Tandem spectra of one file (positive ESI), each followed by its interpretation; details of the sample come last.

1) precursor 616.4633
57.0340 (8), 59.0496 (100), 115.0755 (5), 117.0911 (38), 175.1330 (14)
[M+NH4]+ of C30H62O11, probably PPG (10), CC(O)COC(C)COC(C)COC(C)COC(C)COC(C)COC(C)COC(C)COC(C)COC(C)CO. Likely class: Organooxygen compounds. RT = 5.2 min.
Chance of each structure for C30H62O11 [M+NH4]+: PPG (10), CC(O)COC(C)COC(C)COC(C)COC(C)COC(C)COC(C)COC(C)COC(C)COC(C)CO (81%); CC(O)COC(C)COC(C)COC(C)COC(C)COCC(C)OCC(C)OCC(C)OCC(C)OCC(C)O (6%); none of these (13%)
Annotated peaks: 175.1330 C9H19O3+; 117.0911 C6H13O2+; 115.0755 C6H11O2+; 59.0496 C3H7O+; 57.0340 C3H5O+

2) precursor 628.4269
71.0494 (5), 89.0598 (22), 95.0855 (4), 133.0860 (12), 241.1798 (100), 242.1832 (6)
Ion C30H62NO12+, likely [M+NH4]+ of C30H58O12; structure open. RT = 5.1 min.
Annotated peaks: 241.1798 C14H25O3+; 95.0855 C7H11+; 89.0598 C4H9O2+; 71.0494 C4H7O+

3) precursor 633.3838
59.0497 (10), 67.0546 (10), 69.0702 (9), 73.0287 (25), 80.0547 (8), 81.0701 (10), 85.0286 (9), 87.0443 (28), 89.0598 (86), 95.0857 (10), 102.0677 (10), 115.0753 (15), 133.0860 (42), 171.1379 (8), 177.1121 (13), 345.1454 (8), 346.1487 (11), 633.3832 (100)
Ion formula probably C30H58NaO12+. Another ion of the same compound would help confirm this. RT = 5.1 min.
Annotated peaks: 633.3832 precursor; 177.1121 C8H17O4+; 171.1379 C10H19O2+; 115.0753 C6H11O2+; 95.0857 C7H11+; 89.0598 C4H9O2+; 87.0443 C4H7O2+; 85.0286 C4H5O2+; 81.0701 C6H9+; 73.0287 C3H5O2+; 69.0702 C5H9+; 67.0546 C5H7+; 59.0497 C3H7O+

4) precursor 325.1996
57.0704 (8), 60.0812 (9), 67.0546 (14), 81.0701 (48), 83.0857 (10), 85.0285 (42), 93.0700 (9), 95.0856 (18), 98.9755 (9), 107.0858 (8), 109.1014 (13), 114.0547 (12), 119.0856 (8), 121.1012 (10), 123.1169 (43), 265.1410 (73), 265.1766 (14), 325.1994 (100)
Ion C16H30NaO5+, likely [M+Na]+ of C16H30O5; structure open. RT = 5.1 min.
Annotated peaks: 325.1994 precursor; 265.1766 C14H26NaO3+ loss of C2H4O2; 265.1410 C13H22NaO4+ loss of C3H8O; 123.1169 C9H15+; 121.1012 C9H13+; 119.0856 C9H11+; 109.1014 C8H13+; 107.0858 C8H11+; 95.0856 C7H11+; 93.0700 C7H9+; 85.0285 C4H5O2+; 83.0857 C6H11+; 81.0701 C6H9+; 67.0546 C5H7+; 57.0704 C4H9+

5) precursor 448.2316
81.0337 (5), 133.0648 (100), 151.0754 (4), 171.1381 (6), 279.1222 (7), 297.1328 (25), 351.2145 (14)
Ion C24H34NO7+, likely [M+NH4]+ of C24H30O7; structure open. Likely class: Benzene and substituted derivatives. RT = 5.2 min.
Annotated peaks: 297.1328 C15H21O6+; 279.1222 C15H19O5+; 171.1381 C10H19O2+; 151.0754 C9H11O2+; 133.0648 C9H9O+; 81.0337 C5H5O+

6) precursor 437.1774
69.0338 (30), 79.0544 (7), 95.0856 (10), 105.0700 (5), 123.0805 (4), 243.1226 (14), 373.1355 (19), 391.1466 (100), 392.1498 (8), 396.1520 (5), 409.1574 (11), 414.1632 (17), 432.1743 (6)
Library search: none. Formula: undetermined. Small ions: 105.0700 C8H9+, 95.0856 C7H11+, 79.0544 C6H7+, 69.0338 C4H5O+. RT = 5.3 min

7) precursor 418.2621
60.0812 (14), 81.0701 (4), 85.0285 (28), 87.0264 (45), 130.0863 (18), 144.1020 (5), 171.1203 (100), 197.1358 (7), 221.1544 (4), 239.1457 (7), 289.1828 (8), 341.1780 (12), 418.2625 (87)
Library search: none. Ranked ion formulas (unconfirmed): C21H40NO5S+ 0.84. Top candidate: [M+H]+ of C21H39NO5S. If C21H40NO5S+: main product ions: 341.1780 C18H29O4S+, 289.1828 C15H29O3S+, 239.1457 C14H23OS+, 221.1544 C14H21O2+, 197.1358 C12H21S+, 171.1203 C10H19S+, 144.1020 C7H14NO2+, 130.0863 C6H12NO2+, 87.0264 C4H7S+, 85.0285 C4H5O2+, 81.0701 C6H9+, 60.0812 C3H10N+. RT = 5.1 min

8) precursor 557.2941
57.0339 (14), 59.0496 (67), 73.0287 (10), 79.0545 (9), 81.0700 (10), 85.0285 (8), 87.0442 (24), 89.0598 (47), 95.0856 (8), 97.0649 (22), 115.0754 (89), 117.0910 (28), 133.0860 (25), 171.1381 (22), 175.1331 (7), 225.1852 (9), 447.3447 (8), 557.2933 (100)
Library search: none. Ranked ion formulas (unconfirmed): C28H45O11+ 0.29. Small ions: 171.1381 C10H19O2+, 117.0910 C6H13O2+, 115.0754 C6H11O2+, 97.0649 C6H9O+, 95.0856 C7H11+, 89.0598 C4H9O2+, 87.0442 C4H7O2+, 85.0285 C4H5O2+, 81.0700 C6H9+, 79.0545 C6H7+, 73.0287 C3H5O2+, 59.0496 C3H7O+, 57.0339 C3H5O+. Possible markers: 89.0598 (polyethylene glycol unit). RT = 5.1 min

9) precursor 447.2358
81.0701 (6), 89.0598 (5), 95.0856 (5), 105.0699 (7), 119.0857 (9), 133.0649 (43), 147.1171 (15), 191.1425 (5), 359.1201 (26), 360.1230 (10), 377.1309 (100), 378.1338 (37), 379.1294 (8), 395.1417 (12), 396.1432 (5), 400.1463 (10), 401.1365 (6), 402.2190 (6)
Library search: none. Formula: undetermined. Small ions: 147.1171 C11H15+, 119.0857 C9H11+, 105.0699 C8H9+, 95.0856 C7H11+, 89.0598 C4H9O2+, 81.0701 C6H9+. RT = 5.2 min

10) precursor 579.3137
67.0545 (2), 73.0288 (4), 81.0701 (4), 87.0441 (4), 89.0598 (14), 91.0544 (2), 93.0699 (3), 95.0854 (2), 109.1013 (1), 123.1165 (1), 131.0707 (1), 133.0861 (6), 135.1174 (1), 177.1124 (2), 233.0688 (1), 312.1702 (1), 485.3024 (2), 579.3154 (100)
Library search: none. Formula: undetermined. Small ions: 135.1174 C10H15+, 131.0707 C6H11O3+, 123.1165 C9H15+, 109.1013 C8H13+, 95.0854 C7H11+, 93.0699 C7H9+, 91.0544 C7H7+, 89.0598 C4H9O2+, 87.0441 C4H7O2+, 81.0701 C6H9+, 73.0288 C3H5O2+, 67.0545 C5H7+. Possible markers: 89.0598 (polyethylene glycol unit). RT = 5.3 min

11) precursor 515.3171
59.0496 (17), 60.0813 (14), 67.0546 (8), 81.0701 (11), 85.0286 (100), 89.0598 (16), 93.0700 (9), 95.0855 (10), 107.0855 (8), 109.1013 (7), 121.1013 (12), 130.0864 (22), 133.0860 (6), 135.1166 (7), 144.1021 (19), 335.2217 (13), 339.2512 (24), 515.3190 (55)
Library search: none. Ranked ion formulas (unconfirmed): C22H47N2O11+ 0.09. Small ions: 144.1021 C7H14NO2+, 135.1166 C10H15+, 130.0864 C6H12NO2+, 121.1013 C9H13+, 109.1013 C8H13+, 107.0855 C8H11+, 95.0855 C7H11+, 93.0700 C7H9+, 89.0598 C4H9O2+, 85.0286 C4H5O2+, 81.0701 C6H9+, 67.0546 C5H7+, 60.0813 C3H10N+, 59.0496 C3H7O+. Possible markers: 89.0598 (polyethylene glycol unit), 85.0286 (the acylcarnitine marker). RT = 5.1 min

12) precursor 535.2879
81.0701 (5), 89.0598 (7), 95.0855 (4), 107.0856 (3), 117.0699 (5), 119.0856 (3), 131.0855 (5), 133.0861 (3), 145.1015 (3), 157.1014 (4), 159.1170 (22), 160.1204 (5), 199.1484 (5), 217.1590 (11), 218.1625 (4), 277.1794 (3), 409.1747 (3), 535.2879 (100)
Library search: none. Formula: undetermined. Small ions: 159.1170 C12H15+, 157.1014 C12H13+, 145.1015 C11H13+, 131.0855 C10H11+, 119.0856 C9H11+, 117.0699 C9H9+, 107.0856 C8H11+, 95.0855 C7H11+, 89.0598 C4H9O2+, 81.0701 C6H9+. Possible markers: 89.0598 (polyethylene glycol unit). RT = 5.2 min

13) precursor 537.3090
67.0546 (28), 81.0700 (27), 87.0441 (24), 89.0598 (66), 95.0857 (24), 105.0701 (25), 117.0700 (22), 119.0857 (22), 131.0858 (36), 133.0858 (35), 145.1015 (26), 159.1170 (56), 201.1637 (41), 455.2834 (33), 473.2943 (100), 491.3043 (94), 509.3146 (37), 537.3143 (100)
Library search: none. Ranked ion formulas (unconfirmed): C26H49O9S+ 0.22; C28H46N2O6P+ 0.10. Mass differences fit CO to 509.3146, CH2O2 to 491.3043, CH2O2 + H2O to 473.2943. Small ions: 159.1170 C12H15+, 145.1015 C11H13+, 131.0858 C10H11+, 119.0857 C9H11+, 117.0700 C9H9+, 105.0701 C8H9+, 95.0857 C7H11+, 89.0598 C4H9O2+, 87.0441 C4H7O2+, 81.0700 C6H9+, 67.0546 C5H7+. Possible markers: 89.0598 (polyethylene glycol unit). RT = 5.1 min

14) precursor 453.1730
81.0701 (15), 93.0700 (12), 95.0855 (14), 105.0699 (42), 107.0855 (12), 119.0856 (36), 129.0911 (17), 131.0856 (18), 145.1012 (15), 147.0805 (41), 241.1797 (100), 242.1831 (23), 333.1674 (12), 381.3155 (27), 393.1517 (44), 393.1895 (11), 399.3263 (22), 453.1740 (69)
Ion formula probably C20H30NaO10+. Another ion of the same compound would help confirm this. RT = 5.1 min.
Annotated peaks: 453.1740 precursor; 393.1517 C18H26NaO8+ loss of C2H4O2; 333.1674 C17H26NaO5+; 241.1797 C14H25O3+; 147.0805 C10H11O+; 145.1012 C11H13+; 131.0856 C10H11+; 129.0911 C7H13O2+; 119.0856 C9H11+; 107.0855 C8H11+; 105.0699 C8H9+; 95.0855 C7H11+; 93.0700 C7H9+; 81.0701 C6H9+

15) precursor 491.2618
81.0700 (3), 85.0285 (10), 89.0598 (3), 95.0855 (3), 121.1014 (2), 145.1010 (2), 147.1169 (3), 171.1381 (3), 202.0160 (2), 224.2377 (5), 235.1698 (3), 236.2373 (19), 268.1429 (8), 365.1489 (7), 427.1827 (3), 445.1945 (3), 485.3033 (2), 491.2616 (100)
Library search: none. Formula: undetermined. Small ions: 171.1381 C10H19O2+, 147.1169 C11H15+, 145.1010 C11H13+, 121.1014 C9H13+, 95.0855 C7H11+, 89.0598 C4H9O2+, 85.0285 C4H5O2+, 81.0700 C6H9+. RT = 5.2 min

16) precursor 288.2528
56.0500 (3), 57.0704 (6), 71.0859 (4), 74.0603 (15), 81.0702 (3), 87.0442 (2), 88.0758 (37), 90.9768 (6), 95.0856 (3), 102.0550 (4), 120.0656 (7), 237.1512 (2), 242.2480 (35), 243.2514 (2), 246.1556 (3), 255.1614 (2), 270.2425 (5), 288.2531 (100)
Ion C16H34NO3+, likely [M+H]+ of C16H33NO3; structure open. Likely class: Carboxylic acids and derivatives. RT = 5.1 min.
Chance of each structure for C16H33NO3 [M+H]+: 2-[dodecyl(2-hydroxyethyl)amino]acetic acid, CCCCCCCCCCCCN(CCO)CC(=O)O (25%); none of these (75%)
Annotated peaks: 288.2531 precursor; 270.2425 C16H32NO2+ loss of H2O; 242.2480 C15H32NO+ loss of CH2O2; 120.0656 C4H10NO3+; 102.0550 C4H8NO2+; 95.0856 C7H11+; 88.0758 C4H10NO+; 87.0442 C4H7O2+; 81.0702 C6H9+; 74.0603 C3H8NO+; 71.0859 C5H11+; 57.0704 C4H9+; 56.0500 C3H6N+

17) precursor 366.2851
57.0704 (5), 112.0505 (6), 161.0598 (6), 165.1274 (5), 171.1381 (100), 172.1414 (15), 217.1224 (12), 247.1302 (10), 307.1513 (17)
[M+NH4]+ of C18H36O6, probably 2-[2-[2-(2-ethoxyethoxy)ethoxy]ethoxy]ethyl octanoate, CCCCCCCC(=O)OCCOCCOCCOCCOCC. Likely class: Fatty Acyls. RT = 5.1 min.
Chance of each structure for C18H36O6 [M+NH4]+: 2-[2-[2-(2-ethoxyethoxy)ethoxy]ethoxy]ethyl octanoate, CCCCCCCC(=O)OCCOCCOCCOCCOCC (73%); none of these (27%)
Annotated peaks: 171.1381 C10H19O2+ (piece *CCOC(=O)CCCCCCC); 165.1274 C11H17O+; 57.0704 C4H9+ (piece *CCCC)

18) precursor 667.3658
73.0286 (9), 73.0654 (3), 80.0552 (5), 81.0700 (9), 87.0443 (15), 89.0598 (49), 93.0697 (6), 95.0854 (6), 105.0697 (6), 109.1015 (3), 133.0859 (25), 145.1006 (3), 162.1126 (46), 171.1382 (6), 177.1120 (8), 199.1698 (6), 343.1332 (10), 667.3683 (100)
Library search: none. Ranked ion formulas (unconfirmed): C30H55N2O14+ 0.12. Small ions: 171.1382 C10H19O2+, 162.1126 C7H16NO3+, 145.1006 C11H13+, 109.1015 C8H13+, 105.0697 C8H9+, 95.0854 C7H11+, 93.0697 C7H9+, 89.0598 C4H9O2+, 87.0443 C4H7O2+, 81.0700 C6H9+, 73.0654 C4H9O+, 73.0286 C3H5O2+. Possible markers: 89.0598 (polyethylene glycol unit). RT = 5.3 min

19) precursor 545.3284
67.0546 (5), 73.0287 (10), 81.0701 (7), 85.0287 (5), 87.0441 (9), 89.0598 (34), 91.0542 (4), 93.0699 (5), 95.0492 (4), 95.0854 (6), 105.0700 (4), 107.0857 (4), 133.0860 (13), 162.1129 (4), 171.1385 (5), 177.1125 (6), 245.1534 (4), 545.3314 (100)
Ion C26H50NaO10+, likely [M+Na]+ of C26H50O10; structure open. Another ion of the same compound would help confirm this. RT = 5.1 min.
Annotated peaks: 545.3314 precursor; 245.1534 C16H21O2+; 177.1125 C8H17O4+; 171.1385 C10H19O2+; 107.0857 C8H11+; 105.0700 C8H9+; 95.0854 C7H11+; 95.0492 C6H7O+; 93.0699 C7H9+; 91.0542 C7H7+; 89.0598 C4H9O2+; 87.0441 C4H7O2+; 85.0287 C4H5O2+; 81.0701 C6H9+; 73.0287 C3H5O2+; 67.0546 C5H7+

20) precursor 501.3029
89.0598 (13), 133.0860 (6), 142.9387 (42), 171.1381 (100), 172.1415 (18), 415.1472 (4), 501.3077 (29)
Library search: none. Formula: undetermined. Small ions: 171.1381 C10H19O2+, 89.0598 C4H9O2+. RT = 5.2 min

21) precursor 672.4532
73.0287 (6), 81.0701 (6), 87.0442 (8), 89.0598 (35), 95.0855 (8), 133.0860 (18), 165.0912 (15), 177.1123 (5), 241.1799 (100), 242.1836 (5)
Ion C32H66NO13+, likely [M+NH4]+ of C32H62O13; structure open. RT = 5.1 min.
Annotated peaks: 241.1799 C14H25O3+; 177.1123 C8H17O4+; 165.0912 C10H13O2+; 95.0855 C7H11+; 89.0598 C4H9O2+; 87.0442 C4H7O2+; 81.0701 C6H9+; 73.0287 C3H5O2+

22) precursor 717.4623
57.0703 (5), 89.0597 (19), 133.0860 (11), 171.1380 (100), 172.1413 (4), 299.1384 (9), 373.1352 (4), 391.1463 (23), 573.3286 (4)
Ion C34H69O15+, likely [M+H]+ of C34H68O15; structure open. Likely class: Fatty Acyls. RT = 5.3 min.
Chance of each structure for C34H68O15 [M+H]+: CCCCCCCC(=O)OCCOCCOCCOCCOCCOCCOCCOCCOCCOCCOCCOCCOCCO (41%); CCCCC(CC)C(=O)OCCOCCOCCOCCOCCOCCOCCOCCOCCOCCOCCOCCOCCO (24%); none of these (35%)
Annotated peaks: 391.1463 C13H27O13+; 373.1352 C13H25O12+; 171.1380 C10H19O2+; 89.0597 C4H9O2+; 57.0703 C4H9+

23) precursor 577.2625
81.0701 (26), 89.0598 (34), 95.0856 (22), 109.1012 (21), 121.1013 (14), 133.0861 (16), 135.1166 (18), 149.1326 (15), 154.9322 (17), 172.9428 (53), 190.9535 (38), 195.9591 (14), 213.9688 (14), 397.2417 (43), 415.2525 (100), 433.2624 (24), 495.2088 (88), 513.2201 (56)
Ion formula probably C26H37N6O9+. The call may need more than this one scan. RT = 5.2 min.
Annotated peaks: 513.2201 C25H31N5O7+•; 495.2088 C22H31N4O9+ loss of C4H6N2; 195.9591 C2N2O9+•; 149.1326 C11H17+; 135.1166 C10H15+; 121.1013 C9H13+; 109.1012 C8H13+; 95.0856 C7H11+; 89.0598 C4H9O2+; 81.0701 C6H9+

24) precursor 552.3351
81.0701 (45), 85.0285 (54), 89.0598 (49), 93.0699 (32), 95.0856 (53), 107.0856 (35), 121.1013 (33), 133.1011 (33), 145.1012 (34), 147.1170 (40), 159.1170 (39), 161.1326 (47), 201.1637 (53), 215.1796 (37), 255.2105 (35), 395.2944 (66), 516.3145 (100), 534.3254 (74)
Ion formula probably C30H50NO6S+. RT = 5.1 min.
Annotated peaks: 534.3254 C30H48NO5S+ loss of H2O; 516.3145 C30H46NO4S+ loss of 2 H2O; 395.2944 C27H39O2+; 255.2105 C19H27+; 215.1796 C16H23+; 201.1637 C15H21+; 161.1326 C12H17+; 159.1170 C12H15+; 147.1170 C11H15+; 145.1012 C11H13+; 121.1013 C9H13+; 107.0856 C8H11+; 95.0856 C7H11+; 93.0699 C7H9+; 85.0285 C4H5O2+; 81.0701 C6H9+

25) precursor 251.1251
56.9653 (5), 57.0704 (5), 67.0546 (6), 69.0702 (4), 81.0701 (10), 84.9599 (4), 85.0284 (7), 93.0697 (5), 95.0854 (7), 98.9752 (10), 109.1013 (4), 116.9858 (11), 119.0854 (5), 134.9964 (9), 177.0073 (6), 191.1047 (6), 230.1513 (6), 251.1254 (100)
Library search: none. Formula: undetermined. Mass differences fit C2H4O2 to 191.1047. Small ions: 109.1013 C8H13+, 95.0854 C7H11+, 93.0697 C7H9+, 85.0284 C4H5O2+, 81.0701 C6H9+, 69.0702 C5H9+, 67.0546 C5H7+, 57.0704 C4H9+. RT = 5.1 min

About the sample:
Organism: Homo sapiens
Acquired on: Q Exactive
Study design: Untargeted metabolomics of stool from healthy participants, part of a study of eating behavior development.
Extract: ethanol-water (9:1)
Material: stool
Clinical group: healthy
Method: C18 RP-UHPLC, Q Exactive, positive mode
Title: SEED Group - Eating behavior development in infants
